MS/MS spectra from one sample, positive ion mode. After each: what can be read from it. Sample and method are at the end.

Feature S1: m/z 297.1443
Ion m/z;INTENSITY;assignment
98.0968;1000;C6H12N+
110.0962;507;C7H12N+
128.0708;248;C6H10NO2+
172.0592;433;
207.1474;169;
223.1437;214;C12H19N2O2+ (C2H2O3 lost)
251.1381;328;C13H19N2O3+ (CH2O2 lost)
253.1548;468;C13H21N2O3+ (CO2 lost)
269.1486;191;C13H21N2O4+ (CO lost)
297.1439;290;C14H21N2O5+ (precursor)
Call: Tentative composition C14H21N2O5+. RT = 25 s

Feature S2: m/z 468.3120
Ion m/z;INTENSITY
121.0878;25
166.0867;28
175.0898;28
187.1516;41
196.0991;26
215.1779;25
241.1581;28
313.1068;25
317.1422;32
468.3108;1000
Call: Tentative composition C29H42NO4+. This scan alone may not settle the call. RT = 367 s

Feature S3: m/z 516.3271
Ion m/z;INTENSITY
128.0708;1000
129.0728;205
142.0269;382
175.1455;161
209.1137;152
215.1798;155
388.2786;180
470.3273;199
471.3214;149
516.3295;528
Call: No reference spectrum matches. No formula scored well. Fragments with one fitting formula: 128.0708 C6H10NO2+. RT = 270 s

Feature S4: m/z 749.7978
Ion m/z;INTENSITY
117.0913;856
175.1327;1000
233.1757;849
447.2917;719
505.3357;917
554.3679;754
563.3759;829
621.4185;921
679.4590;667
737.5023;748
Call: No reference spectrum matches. No formula scored well. Fragments with one fitting formula: 117.0913 C6H13O2+. RT = 683 s

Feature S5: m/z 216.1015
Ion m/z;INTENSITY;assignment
105.0337;1000;C7H5O+
128.0622;457;C10H8+•
129.0693;287;C10H9+ (C3H5NO2 lost)
152.0639;239;
153.0709;417;
154.0792;214;
155.0806;257;
157.0650;188;C11H9O+ (C2H5NO lost)
171.0793;290;C12H11O+ (CH3NO lost)
199.0749;742;C13H11O2+ (NH3 lost)
Call: Ion formula C13H14NO2+; adduct and structure open. This scan alone may not settle the call. RT = 210 s

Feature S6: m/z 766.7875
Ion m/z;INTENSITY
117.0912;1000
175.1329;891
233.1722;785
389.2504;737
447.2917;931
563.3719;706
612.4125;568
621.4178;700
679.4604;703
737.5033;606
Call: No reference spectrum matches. No formula scored well. Fragments with one fitting formula: 117.0912 C6H13O2+. RT = 712 s

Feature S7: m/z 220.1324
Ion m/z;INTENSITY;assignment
107.0480;523;
120.0439;1000;C7H6NO+
133.0636;83;
134.0625;148;
135.0460;252;
135.0674;726;C8H9NO+•
136.0751;210;C8H10NO+ (C5H8O lost)
140.9981;77;
180.0260;89;
220.1324;132;C13H18NO2+ (precursor)
Call: Tentative composition C13H18NO2+. RT = 284 s

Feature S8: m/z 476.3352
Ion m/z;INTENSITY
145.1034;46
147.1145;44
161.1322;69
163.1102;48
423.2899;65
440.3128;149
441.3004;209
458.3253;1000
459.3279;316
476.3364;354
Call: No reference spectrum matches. No formula scored well. Mass differences fit H2O to 458.3253, 2 H2O to 440.3128. Fragments with one fitting formula: 161.1322 C12H17+. RT = 332 s

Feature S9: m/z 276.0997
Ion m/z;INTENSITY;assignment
113.9689;48;
123.0624;59;
156.0828;65;
193.1049;45;
216.1023;48;C13H14NO2+ (C3HNa lost)
227.0259;46;
232.1084;1000;C15H15NNa+ (CO2 lost)
233.1112;104;
240.0647;52;
250.1194;347;
Call: Likely formula C16H15NO2 ([M+Na]+, ion C16H15NNaO2+). This ion alone may not settle the call. RT = 107 s

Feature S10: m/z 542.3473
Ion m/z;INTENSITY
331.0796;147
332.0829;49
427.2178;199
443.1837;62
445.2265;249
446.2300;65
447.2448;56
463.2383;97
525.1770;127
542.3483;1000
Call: Tentative composition C32H48NO6+. This ion alone may not settle the call. RT = 272 s

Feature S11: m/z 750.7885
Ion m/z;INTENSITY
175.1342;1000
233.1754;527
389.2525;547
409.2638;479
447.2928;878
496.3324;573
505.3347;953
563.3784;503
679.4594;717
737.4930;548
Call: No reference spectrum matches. No formula scored well. RT = 701 s

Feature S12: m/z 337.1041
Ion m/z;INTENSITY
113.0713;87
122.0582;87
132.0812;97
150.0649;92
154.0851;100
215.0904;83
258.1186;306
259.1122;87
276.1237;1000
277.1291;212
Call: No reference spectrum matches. No formula scored well. Fragments with one fitting formula: 132.0812 C9H10N+, 113.0713 C5H9N2O+. RT = 137 s

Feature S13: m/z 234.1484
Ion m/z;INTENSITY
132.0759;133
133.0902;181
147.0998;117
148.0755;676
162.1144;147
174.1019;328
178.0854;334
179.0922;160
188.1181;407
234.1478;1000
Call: Ion formula C14H20NO2+; adduct and structure open. RT = 78 s

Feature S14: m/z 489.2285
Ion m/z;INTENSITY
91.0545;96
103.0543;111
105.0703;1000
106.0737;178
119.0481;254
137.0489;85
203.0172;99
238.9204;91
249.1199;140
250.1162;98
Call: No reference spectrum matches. No formula scored well. Fragments with one fitting formula: 105.0703 C8H9+, 103.0543 C8H7+, 91.0545 C7H7+. RT = 450 s

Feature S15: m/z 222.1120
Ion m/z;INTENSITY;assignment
120.0829;97;
122.0966;91;C8H12N+
148.0747;1000;C9H10NO+ (C3H6O2 lost)
148.1156;52;
149.0747;129;
158.0966;47;C11H12N+ (CH2O2 + H2O lost)
176.1072;104;C11H14NO+ (CH2O2 lost)
177.1053;49;
204.1015;499;C12H14NO2+ (H2O lost)
205.1017;112;
Call: Likely formula C12H15NO3 ([M+H]+, ion C12H16NO3+). RT = 249 s

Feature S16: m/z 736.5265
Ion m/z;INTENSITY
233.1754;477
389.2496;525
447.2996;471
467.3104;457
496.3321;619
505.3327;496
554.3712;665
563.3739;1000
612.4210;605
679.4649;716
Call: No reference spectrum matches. No formula scored well. RT = 628 s

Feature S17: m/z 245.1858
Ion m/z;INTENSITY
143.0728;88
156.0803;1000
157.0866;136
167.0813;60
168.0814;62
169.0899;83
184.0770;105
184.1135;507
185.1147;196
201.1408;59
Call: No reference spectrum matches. No formula scored well. RT = 202 s

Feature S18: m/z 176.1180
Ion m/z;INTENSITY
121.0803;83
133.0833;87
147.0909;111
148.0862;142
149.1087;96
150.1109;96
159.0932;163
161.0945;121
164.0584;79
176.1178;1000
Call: Likely formula C10H13N3 ([M+H]+, ion C10H14N3+). RT = 96 s

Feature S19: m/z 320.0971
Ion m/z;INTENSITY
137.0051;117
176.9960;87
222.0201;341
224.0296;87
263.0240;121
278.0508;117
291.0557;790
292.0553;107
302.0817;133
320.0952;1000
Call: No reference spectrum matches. No formula scored well. Mass differences fit C3H6 to 278.0508. RT = 155 s

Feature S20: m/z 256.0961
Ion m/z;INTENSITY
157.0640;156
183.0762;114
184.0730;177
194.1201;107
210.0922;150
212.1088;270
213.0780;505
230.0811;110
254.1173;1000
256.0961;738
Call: Likely formula C15H13NO3 ([M+H]+, ion C15H14NO3+). RT = 42 s

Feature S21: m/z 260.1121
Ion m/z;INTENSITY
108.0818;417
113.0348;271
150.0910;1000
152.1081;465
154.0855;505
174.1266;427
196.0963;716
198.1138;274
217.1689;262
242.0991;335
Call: Tentative composition C11H18NO6+. RT = 26 s

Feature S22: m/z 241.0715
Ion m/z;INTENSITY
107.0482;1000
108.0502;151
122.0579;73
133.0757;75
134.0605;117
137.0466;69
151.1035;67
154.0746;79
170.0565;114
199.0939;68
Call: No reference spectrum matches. Tentative formulas, best first: C12H9N4O2+, score 0.09. Fragments with one fitting formula: 133.0757 C8H9N2+. RT = 189 s

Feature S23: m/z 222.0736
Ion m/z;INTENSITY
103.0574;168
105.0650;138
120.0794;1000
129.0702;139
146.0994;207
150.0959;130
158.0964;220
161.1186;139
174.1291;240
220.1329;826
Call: Ion formula C9H13NNaO4+; adduct and structure open. This ion alone may not settle the call. Much of the strong signal is not assigned to this ion. RT = 50 s

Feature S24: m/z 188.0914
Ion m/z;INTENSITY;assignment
82.0640;205;
84.0470;136;
94.0691;99;
96.0819;169;
119.0793;81;
124.0759;1000;C7H10NO+ (CH2O2 + H2O lost)
126.0989;77;
128.0714;871;C6H10NO2+ (C2H4O2 lost)
129.0724;92;
142.0874;555;
Call: Tentative composition C8H14NO4+. The call may need more than this one scan. RT = 21 s.
Chance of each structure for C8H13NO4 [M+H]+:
- 2-(prop-2-enylamino)pentanedioic acid, C=CCNC(CCC(=O)O)C(=O)O: 7%
- 6-(carboxymethyl)piperidine-2-carboxylic acid, O=C(O)CC1CCCC(C(=O)O)N1: 4%
- 2-(cyclopropylamino)pentanedioic acid, O=C(O)CCC(NC1CC1)C(=O)O: 3%
- none of these: 86%

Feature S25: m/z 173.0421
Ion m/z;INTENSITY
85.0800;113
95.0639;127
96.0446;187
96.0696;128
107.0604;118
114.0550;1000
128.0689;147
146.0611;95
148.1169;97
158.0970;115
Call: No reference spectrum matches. No formula scored well. Fragments with one fitting formula: 96.0446 C5H6NO+. RT = 16 s

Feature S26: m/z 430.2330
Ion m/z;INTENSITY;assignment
218.1167;228;C13H16NO2+
228.1279;90;
244.1307;88;
261.1607;802;C15H21N2O2+
262.1668;134;
267.0880;114;C16H13NO3+•
287.1385;1000;C16H19N2O3+
288.1441;130;
387.0731;85;
387.2524;98;
Call: Tentative composition C23H32N3O5+. RT = 220 s

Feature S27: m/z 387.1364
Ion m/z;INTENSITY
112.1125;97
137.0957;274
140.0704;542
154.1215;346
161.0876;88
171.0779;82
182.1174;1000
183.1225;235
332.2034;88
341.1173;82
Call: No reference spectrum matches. No formula scored well. Fragments with one fitting formula: 140.0704 C7H10NO2+, 112.1125 C7H14N+. RT = 184 s

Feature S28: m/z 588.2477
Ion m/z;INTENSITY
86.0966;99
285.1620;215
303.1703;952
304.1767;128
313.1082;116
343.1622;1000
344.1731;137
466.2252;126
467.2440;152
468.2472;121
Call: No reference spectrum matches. No formula scored well. Fragments with one fitting formula: 86.0966 C5H12N+. RT = 246 s

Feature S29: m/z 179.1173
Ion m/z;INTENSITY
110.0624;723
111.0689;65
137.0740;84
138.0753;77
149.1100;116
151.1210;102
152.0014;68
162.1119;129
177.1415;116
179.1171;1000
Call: Ion formula C10H15N2O+; adduct and structure open. This scan alone may not settle the call. RT = 57 s

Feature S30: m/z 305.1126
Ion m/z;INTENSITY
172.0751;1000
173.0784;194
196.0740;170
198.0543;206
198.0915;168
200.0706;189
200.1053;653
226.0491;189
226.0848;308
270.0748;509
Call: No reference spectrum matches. No formula scored well. Mass differences fit H2O + NH3 to 270.0748. RT = 98 s

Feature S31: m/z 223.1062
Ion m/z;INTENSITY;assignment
91.0569;93;
149.1089;198;
162.0561;128;
175.0854;88;
177.1028;1000;C10H13N2O+ (CH2O2 lost)
178.1028;136;
190.0717;133;
205.0967;991;C11H13N2O2+ (H2O lost)
206.0979;122;
207.1040;94;
Call: Likely formula C11H14N2O3 ([M+H]+, ion C11H15N2O3+). This scan alone may not settle the call. RT = 77 s

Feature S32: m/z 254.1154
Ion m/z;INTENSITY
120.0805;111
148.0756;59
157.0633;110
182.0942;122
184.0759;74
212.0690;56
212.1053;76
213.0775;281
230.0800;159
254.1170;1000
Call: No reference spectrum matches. No formula scored well. Mass differences fit C2H2O to 212.1053, C3H6 to 212.0690. Fragments with one fitting formula: 120.0805 C8H10N+. RT = 43 s

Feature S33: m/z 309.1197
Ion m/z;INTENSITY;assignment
93.0710;117;
110.0351;321;C6H6O2+•
136.0117;81;
149.0738;73;
153.0415;1000;C8H6N2Na+
154.0232;313;
155.0297;79;
221.0742;76;
289.1652;68;
307.1963;65;
Call: Tentative composition C16H18N2NaO3+. This ion alone may not settle the call. RT = 173 s

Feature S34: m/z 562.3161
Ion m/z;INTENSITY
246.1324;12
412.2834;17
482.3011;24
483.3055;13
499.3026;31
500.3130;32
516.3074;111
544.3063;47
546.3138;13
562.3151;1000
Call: Tentative composition C34H44NO6+. RT = 261 s

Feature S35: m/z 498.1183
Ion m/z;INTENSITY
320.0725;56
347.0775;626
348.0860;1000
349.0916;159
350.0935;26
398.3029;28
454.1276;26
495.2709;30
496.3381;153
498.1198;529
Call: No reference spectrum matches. Tentative formulas, best first: C20H24N3O10S+, score 0.23. RT = 264 s

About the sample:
Organism: Mus musculus
Instrument: impact
Health: healthy
Extract: methanol-water (1:1)
Material: caecum tissue
Method: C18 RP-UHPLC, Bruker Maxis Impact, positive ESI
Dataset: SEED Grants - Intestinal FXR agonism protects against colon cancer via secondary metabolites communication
